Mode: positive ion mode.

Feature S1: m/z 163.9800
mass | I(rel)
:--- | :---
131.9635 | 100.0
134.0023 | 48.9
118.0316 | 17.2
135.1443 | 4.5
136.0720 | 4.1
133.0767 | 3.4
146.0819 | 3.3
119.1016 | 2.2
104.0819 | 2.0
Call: Reads as inorganic or metal-containing ion. A better scan would help confirm this. Estimated probability 0.78. RT 8.4 min.

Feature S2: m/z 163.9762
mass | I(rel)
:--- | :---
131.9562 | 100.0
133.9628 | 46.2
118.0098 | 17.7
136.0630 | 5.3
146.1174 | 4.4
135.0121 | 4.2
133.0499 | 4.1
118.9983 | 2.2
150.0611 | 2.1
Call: Reads as inorganic or metal-containing ion. A better scan would help confirm this. Estimated probability 0.69. RT 8.5 min.

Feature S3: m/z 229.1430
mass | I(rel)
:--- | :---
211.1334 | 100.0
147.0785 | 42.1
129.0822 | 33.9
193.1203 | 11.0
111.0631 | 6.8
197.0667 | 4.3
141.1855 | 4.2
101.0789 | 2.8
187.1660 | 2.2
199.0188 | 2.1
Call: Likely formula C12H20O4 ([M+H]+, ion C12H21O4+). Estimated probability 0.71. RT 8.6 min.
Fragment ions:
  211.1334: C12H19O3+ (loss of H2O)

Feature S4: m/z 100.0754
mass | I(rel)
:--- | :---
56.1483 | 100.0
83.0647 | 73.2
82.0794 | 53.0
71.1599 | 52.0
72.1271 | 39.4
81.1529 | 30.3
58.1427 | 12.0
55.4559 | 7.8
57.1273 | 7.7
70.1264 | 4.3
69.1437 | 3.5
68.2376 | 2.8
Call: Ion formula probably C5H10NO+. A better scan would help confirm this. Much of the strong signal is not assigned to this ion. RT 8.6 min.

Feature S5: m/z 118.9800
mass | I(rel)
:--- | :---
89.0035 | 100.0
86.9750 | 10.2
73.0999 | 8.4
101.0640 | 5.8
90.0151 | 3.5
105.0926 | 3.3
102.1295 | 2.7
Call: Reads as inorganic or metal-containing ion. A better scan would help confirm this. Estimated probability 0.78. RT 8.6 min.

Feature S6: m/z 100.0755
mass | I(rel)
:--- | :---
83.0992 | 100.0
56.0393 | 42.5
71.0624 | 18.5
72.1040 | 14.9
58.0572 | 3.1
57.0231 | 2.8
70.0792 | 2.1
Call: Ion formula probably C5H10NO+. A better scan would help confirm this. Much of the strong signal is not assigned to this ion. RT 8.6 min.

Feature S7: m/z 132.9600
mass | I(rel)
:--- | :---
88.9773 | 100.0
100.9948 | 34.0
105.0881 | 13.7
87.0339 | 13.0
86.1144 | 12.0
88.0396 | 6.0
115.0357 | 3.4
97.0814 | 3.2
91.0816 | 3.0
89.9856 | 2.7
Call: Reads as inorganic or metal-containing ion. A better scan would help confirm this. Estimated probability 0.78. RT 8.7 min.

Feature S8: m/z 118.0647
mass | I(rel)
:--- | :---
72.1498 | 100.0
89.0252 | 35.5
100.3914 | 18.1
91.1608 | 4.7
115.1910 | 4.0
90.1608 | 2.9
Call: Ion formula probably C8H8N+. A better scan would help confirm this. Much of the strong signal is not assigned to this ion. RT 8.9 min.

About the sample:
Sample origin: Homo sapiens
Instrument: LTQ Orbitrap Velos (Thermo Scientific)
Preparation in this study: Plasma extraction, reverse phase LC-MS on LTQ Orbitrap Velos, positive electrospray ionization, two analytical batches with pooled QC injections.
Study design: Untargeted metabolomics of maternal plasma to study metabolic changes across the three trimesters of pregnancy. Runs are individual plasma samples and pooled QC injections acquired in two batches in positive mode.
Material: maternal plasma
Title: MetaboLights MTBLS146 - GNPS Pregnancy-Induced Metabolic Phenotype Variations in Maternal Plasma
Keywords: Homo sapiens
